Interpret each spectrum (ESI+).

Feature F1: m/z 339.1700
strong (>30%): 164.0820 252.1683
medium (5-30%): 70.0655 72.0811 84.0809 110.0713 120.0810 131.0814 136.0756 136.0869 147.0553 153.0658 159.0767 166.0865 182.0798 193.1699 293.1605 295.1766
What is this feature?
By mass alone: 131.0814 C5H11N2O2+, 120.0810 C8H10N+, 84.0809 C5H10N+, 72.0811 C4H10N+, 70.0655 C4H8N+. Commonly read as 84.0809 (lysine or pipecolate immonium), though other structures fit. Eluted at 0.5 min.

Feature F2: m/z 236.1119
strong (>30%): 114.1026 126.0549 [C6H8NO2+] 138.0549 [C7H8NO2+ (C2H10O4 lost)]
medium (5-30%): 60.0448 [C2H6NO+] 70.0654 [C4H8N+] 72.0811 [C4H10N+] 84.0445 [C4H6NO+] 84.0809 [C5H10N+] 86.0965 [C5H12N+] 97.0760 130.0499 [C5H8NO3+] 130.0864 [C6H12NO2+] 144.0655 [C6H10NO3+ (C3H8O3 lost)] 146.0601 [C9H8NO+ (H10O5 lost)] 150.0582 168.0656 [C8H10NO3+ (CH8O3 lost)] 186.0761 [C8H12NO4+ (CH6O2 lost)] 204.0870 [C8H14NO5+ (CH4O lost)]
Annotation?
Composition C9H18NO6+; not identified further. Likely class: Organooxygen compounds. Eluted at 0.4 min.

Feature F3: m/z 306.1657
strong (>30%): 60.0449 [C2H6NO+] 70.0655 [C4H8N+] 84.0810 [C5H10N+] 86.0965 [C5H12N+] 102.0550 [C4H8NO2+] 129.0654 [C5H9N2O2+] 132.1017 [C6H14NO2+] 147.0764 [C5H11N2O3+] 159.0914 [C10H11N2+] 175.0717 [C6H11N2O4+] 219.1341 [C9H19N2O4+ (C3H5NO2 lost)] 242.0328 262.1548
medium (5-30%): 72.0812 [C4H10N+] 180.1021 [C10H14NO2+] 260.0447 288.1332 [C12H20N2O6+•] 289.1187
Which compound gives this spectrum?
Likely formula C12H23N3O6 ([M+H]+, ion C12H24N3O6+). Likely class: Polypeptides. Eluted at 0.7 min.
Candidates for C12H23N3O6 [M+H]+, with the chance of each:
0.11 Ser-Ser-Ile, CCC(C)C(NC(=O)C(CO)NC(=O)C(N)CO)C(=O)O
0.89 not listed

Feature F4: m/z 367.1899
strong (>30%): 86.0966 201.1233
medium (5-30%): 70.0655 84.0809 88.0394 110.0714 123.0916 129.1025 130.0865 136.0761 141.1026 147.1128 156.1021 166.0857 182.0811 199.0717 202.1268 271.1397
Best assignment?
Formula candidates: C15H31N2O6S+ 0.22. By mass alone: 147.1128 C6H15N2O2+, 141.1026 C7H13N2O+, 136.0761 C8H10NO+, 130.0865 C6H12NO2+, 129.1025 C6H13N2O+, 123.0916 C7H11N2+, 88.0394 C3H6NO2+, 86.0966 C5H12N+, 84.0809 C5H10N+, 70.0655 C4H8N+. Commonly read as 86.0966 (leucine or isoleucine immonium), 84.0809 (lysine or pipecolate immonium), 70.0655 (proline immonium), though other structures fit. Eluted at 0.6 min.

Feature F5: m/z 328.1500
strong (>30%): 70.0654 [C4H8N+] 72.0811 [C4H10N+] 84.0810 [C5H10N+] 98.9842 110.0713 [C5H8N3+] 115.0867 [C5H11N2O+] 116.0706 [C5H10NO2+] 156.0765 [C6H10N3O2+] 204.1130 [C11H14N3O+] 205.0971 [C11H13N2O2+] 269.1127 [C12H17N2O5+ (C2H5NO lost)] 328.1497 [precursor]
medium (5-30%): 86.0967 [C5H12N+] 130.0863 [C6H12NO2+] 136.0757 [C8H10NO+] 189.0072 251.1020 [C12H15N2O4+ (C2H7NO2 lost)] 264.1341 [C13H18N3O3+ (CH2O2 + H2O lost)]
Identity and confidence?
Ion formula probably C14H22N3O6+. Eluted at 0.5 min.

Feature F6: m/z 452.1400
strong (>30%): 152.0567 [C5H6N5O+] 219.0652 237.0757 265.0705 [C13H13O6+] 301.0912
medium (5-30%): 120.0809 [C8H10N+] 145.0650 [C10H9O+] 152.0818 [C7H10N3O+] 160.0758 [C10H10NO+] 173.0598 [C11H9O2+] 177.0541 [C10H9O3+] 180.0763 [C8H10N3O2+] 189.0549 [C11H9O3+] 191.0703 [C11H11O3+] 201.0545 [C12H9O3+] 247.0602 283.0805 [C13H15O7+] 302.0943
Annotation?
Ion formula probably C18H22N5O9+. Eluted at 0.5 min.

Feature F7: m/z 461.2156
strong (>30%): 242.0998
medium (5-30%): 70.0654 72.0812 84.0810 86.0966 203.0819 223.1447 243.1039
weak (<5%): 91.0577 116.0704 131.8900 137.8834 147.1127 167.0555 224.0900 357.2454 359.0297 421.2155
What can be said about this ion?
By mass alone: 86.0966 C5H12N+, 84.0810 C5H10N+, 72.0812 C4H10N+, 70.0654 C4H8N+. Eluted at 0.6 min.

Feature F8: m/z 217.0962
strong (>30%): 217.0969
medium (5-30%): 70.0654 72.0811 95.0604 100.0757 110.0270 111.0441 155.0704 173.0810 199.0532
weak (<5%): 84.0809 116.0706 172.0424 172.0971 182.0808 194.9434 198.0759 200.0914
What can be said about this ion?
By mass alone: 172.0971 C8H14NO3+, 116.0706 C5H10NO2+, 95.0604 C5H7N2+, 84.0809 C5H10N+, 72.0811 C4H10N+, 70.0654 C4H8N+. Commonly read as 84.0809 (lysine or pipecolate immonium), 70.0654 (proline immonium), though other structures fit. Eluted at 0.6 min.

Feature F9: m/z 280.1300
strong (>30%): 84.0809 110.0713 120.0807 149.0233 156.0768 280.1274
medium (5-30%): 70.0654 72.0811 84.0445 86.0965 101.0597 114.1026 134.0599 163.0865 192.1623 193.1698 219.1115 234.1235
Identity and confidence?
Formula candidates: C13H18N3O4+ 0.75. The first would be C13H17N3O4 as [M+H]+. Assuming C13H18N3O4+: peaks explained: 234.1235 C12H16N3O2+, 219.1115 C12H15N2O2+, 163.0865 C9H11N2O+, 156.0768 C6H10N3O2+, 149.0233 C8H5O3+, 134.0599 C8H8NO+, 120.0807 C8H10N+, 114.1026 C5H12N3+, 110.0713 C5H8N3+, 101.0597 C5H9O2+, 86.0965 C5H12N+, 84.0809 C5H10N+, 84.0445 C4H6NO+, 72.0811 C4H10N+, 70.0654 C4H8N+. Eluted at 0.4 min.

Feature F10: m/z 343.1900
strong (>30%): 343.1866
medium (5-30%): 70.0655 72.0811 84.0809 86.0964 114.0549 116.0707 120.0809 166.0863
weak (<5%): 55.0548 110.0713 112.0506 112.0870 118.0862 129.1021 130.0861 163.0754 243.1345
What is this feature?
By mass alone: 120.0809 C8H10N+, 118.0862 C5H12NO2+, 116.0707 C5H10NO2+, 114.0549 C5H8NO2+, 86.0964 C5H12N+, 84.0809 C5H10N+, 72.0811 C4H10N+, 70.0655 C4H8N+, 55.0548 C4H7+. Commonly read as 120.0809 (phenylalanine immonium), 86.0964 (leucine or isoleucine immonium), 84.0809 (lysine or pipecolate immonium), though other structures fit. Eluted at 0.5 min.

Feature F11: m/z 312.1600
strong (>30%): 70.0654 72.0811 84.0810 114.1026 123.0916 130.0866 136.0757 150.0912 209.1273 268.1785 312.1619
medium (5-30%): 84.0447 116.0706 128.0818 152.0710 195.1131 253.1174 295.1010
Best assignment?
By mass alone: 152.0710 C8H10NO2+, 130.0866 C6H12NO2+, 123.0916 C7H11N2+, 116.0706 C5H10NO2+, 84.0810 C5H10N+, 84.0447 C4H6NO+, 72.0811 C4H10N+, 70.0654 C4H8N+. Commonly read as 84.0810 (lysine or pipecolate immonium), 84.0447 (glutamate or glutamine fragment), 70.0654 (proline immonium), though other structures fit. Eluted at 0.5 min.

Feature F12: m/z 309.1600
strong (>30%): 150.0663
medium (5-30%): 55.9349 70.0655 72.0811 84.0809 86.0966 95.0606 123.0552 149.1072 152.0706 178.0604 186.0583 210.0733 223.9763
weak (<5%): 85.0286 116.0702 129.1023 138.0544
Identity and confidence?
By mass alone: 149.1072 C9H13N2+, 95.0606 C5H7N2+, 86.0966 C5H12N+, 84.0809 C5H10N+, 72.0811 C4H10N+, 70.0655 C4H8N+. Eluted at 0.7 min.

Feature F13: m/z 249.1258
strong (>30%): 72.0811 [C4H10N+]
medium (5-30%): 55.0548 [C4H7+] 56.0500 [C3H6N+] 70.0655 [C4H8N+] 84.0810 [C5H10N+] 86.0966 [C5H12N+] 104.0529 [C4H10NS+] 116.0707 [C5H10NO2+] 133.0315 [C5H9O2S+] 140.1073 [C8H14NO+] 150.0580 [C5H12NO2S+ (C5H9NO lost)] 161.0964 184.0430 184.0967 [C9H14NO3+ (CH7NS lost)] 230.0484 249.1252 [precursor]
weak (<5%): 114.1025 158.0273
Best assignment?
Likely formula C10H20N2O3S ([M+H]+, ion C10H21N2O3S+). Likely class: Carboxylic acids and derivatives. Eluted at 0.6 min.
Candidates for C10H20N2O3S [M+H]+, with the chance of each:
0.27 CSCCC(NC(=O)C(N)C(C)C)C(=O)O
0.73 not listed

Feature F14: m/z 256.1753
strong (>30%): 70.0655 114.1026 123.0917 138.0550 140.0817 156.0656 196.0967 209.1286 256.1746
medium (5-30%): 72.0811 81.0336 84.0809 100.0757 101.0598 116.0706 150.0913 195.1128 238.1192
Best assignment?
Formula candidates: C11H22N5O2+ 0.33. By mass alone: 123.0917 C7H11N2+. Eluted at 0.5 min.

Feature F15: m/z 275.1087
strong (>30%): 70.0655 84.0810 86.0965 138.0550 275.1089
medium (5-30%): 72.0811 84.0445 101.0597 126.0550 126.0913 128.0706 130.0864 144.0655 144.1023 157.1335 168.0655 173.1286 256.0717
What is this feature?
Possibly a dimer of the ion at 138.0550. By mass alone: 72.0811 C4H10N+, 70.0655 C4H8N+. Commonly read as 70.0655 (proline immonium), though other structures fit. Eluted at 0.5 min.

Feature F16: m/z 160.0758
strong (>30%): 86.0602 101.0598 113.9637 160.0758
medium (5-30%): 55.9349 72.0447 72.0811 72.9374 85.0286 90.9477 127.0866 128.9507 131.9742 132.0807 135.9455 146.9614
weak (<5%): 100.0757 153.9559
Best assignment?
Likely formula C10H9NO ([M+H]+, ion C10H10NO+). Eluted at 0.5 min.

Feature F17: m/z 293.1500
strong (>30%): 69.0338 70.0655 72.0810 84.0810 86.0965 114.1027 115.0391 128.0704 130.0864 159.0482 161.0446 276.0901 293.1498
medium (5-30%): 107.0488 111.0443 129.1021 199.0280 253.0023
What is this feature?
By mass alone: 115.0391 C5H7O3+, 111.0443 C6H7O2+, 86.0965 C5H12N+, 84.0810 C5H10N+, 72.0810 C4H10N+, 70.0655 C4H8N+, 69.0338 C4H5O+. Commonly read as 86.0965 (leucine or isoleucine immonium), 84.0810 (lysine or pipecolate immonium), 70.0655 (proline immonium), though other structures fit. Eluted at 0.7 min.

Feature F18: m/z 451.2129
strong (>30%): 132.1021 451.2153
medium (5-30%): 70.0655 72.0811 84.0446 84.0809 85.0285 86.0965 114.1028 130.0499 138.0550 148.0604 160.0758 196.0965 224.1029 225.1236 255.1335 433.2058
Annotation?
By mass alone: 132.1021 C6H14NO2+, 130.0499 C5H8NO3+, 86.0965 C5H12N+, 85.0285 C4H5O2+, 84.0809 C5H10N+, 84.0446 C4H6NO+, 72.0811 C4H10N+, 70.0655 C4H8N+. Commonly read as 86.0965 (leucine or isoleucine immonium), 84.0809 (lysine or pipecolate immonium), 84.0446 (glutamate or glutamine fragment), though other structures fit. Eluted at 0.4 min.

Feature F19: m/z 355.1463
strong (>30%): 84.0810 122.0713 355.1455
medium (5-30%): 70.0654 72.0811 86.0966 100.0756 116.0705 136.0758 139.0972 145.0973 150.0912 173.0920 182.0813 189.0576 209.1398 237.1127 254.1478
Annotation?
By mass alone: 139.0972 C6H11N4+, 116.0705 C5H10NO2+, 86.0966 C5H12N+, 84.0810 C5H10N+, 72.0811 C4H10N+, 70.0654 C4H8N+. Commonly read as 84.0810 (lysine or pipecolate immonium), 70.0654 (proline immonium), though other structures fit. Eluted at 0.6 min.

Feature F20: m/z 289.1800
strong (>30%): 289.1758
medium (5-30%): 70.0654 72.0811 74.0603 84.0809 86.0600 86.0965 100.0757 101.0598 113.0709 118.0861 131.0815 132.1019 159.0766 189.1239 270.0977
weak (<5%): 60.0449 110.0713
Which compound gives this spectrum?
By mass alone: 113.0709 C5H9N2O+, 86.0965 C5H12N+, 86.0600 C4H8NO+, 84.0809 C5H10N+, 74.0603 C3H8NO+, 72.0811 C4H10N+, 70.0654 C4H8N+, 60.0449 C2H6NO+. Commonly read as 86.0965 (leucine or isoleucine immonium), 84.0809 (lysine or pipecolate immonium), 70.0654 (proline immonium), though other structures fit. Eluted at 0.7 min.

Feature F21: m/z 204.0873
strong (>30%): 84.0445 [C4H6NO+] 130.0499 [C5H8NO3+ (C3H6O2 lost)] 148.0604 [C5H10NO4+ (C3H4O lost)]
medium (5-30%): 57.0340 [C3H5O+] 70.0654 [C4H8N+] 84.0809 [C5H10N+] 86.0965 [C5H12N+] 98.0602 [C5H8NO+] 102.0550 [C4H8NO2+] 131.0535 144.0655 [C6H10NO3+ (C2H4O2 lost)] 157.1421 158.1177 186.0582 186.1122
weak (<5%): 67.0546 [C5H7+] 101.0598 [C5H9O2+] 113.0596 [C6H9O2+ (C2H5NO3 lost)]
Identity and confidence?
Tentatively 2-(propanoylamino)pentanedioic acid, CCC(=O)NC(CCC(=O)O)C(=O)O or a related isomer (C8H13NO5, [M+H]+). Likely class: Carboxylic acids and derivatives. Eluted at 0.5 min.
Candidates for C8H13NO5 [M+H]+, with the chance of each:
0.41 2-(propanoylamino)pentanedioic acid, CCC(=O)NC(CCC(=O)O)C(=O)O
0.59 not listed

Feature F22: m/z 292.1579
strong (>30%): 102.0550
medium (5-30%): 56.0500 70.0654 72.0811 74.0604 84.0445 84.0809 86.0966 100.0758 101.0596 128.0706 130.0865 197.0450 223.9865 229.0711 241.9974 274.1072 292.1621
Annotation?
Formula candidates: C13H26NO4S+ 0.50. The first would be C13H25NO4S as [M+H]+. Assuming C13H26NO4S+: fragments: 130.0865 C6H12NO2+, 128.0706 C6H10NO2+, 102.0550 C4H8NO2+, 101.0596 C5H9O2+, 100.0758 C5H10NO+, 86.0966 C5H12N+, 84.0809 C5H10N+, 84.0445 C4H6NO+, 74.0604 C3H8NO+, 72.0811 C4H10N+, 70.0654 C4H8N+, 56.0500 C3H6N+. Eluted at 0.5 min.

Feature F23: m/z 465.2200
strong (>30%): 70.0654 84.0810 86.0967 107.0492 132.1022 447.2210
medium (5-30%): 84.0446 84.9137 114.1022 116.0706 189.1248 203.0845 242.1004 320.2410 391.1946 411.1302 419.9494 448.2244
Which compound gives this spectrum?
By mass alone: 132.1022 C6H14NO2+, 116.0706 C5H10NO2+, 114.1022 C5H12N3+, 86.0967 C5H12N+, 84.0810 C5H10N+, 84.0446 C4H6NO+, 70.0654 C4H8N+. Commonly read as 86.0967 (leucine or isoleucine immonium), 84.0810 (lysine or pipecolate immonium), 84.0446 (glutamate or glutamine fragment), though other structures fit. Eluted at 0.6 min.

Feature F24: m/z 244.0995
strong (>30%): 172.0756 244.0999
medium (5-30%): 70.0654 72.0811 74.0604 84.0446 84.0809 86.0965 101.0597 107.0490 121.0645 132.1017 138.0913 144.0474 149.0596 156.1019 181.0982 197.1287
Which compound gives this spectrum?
Formula candidates: C11H18NO3S+ 0.60. The first would be C11H17NO3S as [M+H]+. Assuming C11H18NO3S+: assigned ions: 172.0756 C11H10NO+, 156.1019 C8H14NO2+, 149.0596 C9H9O2+, 144.0474 C6H10NOS+, 138.0913 C8H12NO+, 132.1017 C6H14NO2+, 121.0645 C8H9O+, 107.0490 C7H7O+, 101.0597 C5H9O2+, 86.0965 C5H12N+, 84.0809 C5H10N+, 84.0446 C4H6NO+, 74.0604 C3H8NO+, 72.0811 C4H10N+, 70.0654 C4H8N+. Eluted at 0.7 min.

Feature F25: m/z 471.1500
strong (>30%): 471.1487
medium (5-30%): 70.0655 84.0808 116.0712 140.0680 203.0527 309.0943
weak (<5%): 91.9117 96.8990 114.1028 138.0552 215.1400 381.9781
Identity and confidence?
By mass alone: 138.0552 C7H8NO2+, 116.0712 C5H10NO2+, 84.0808 C5H10N+, 70.0655 C4H8N+. Commonly read as 84.0808 (lysine or pipecolate immonium), 70.0655 (proline immonium), though other structures fit. Eluted at 0.7 min.

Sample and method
Species: Rattus norvegicus
Mass spectrometer: Q Exactive
Material: feces
Dataset: ONR RatStudy
Tags: Sleep Deprivation
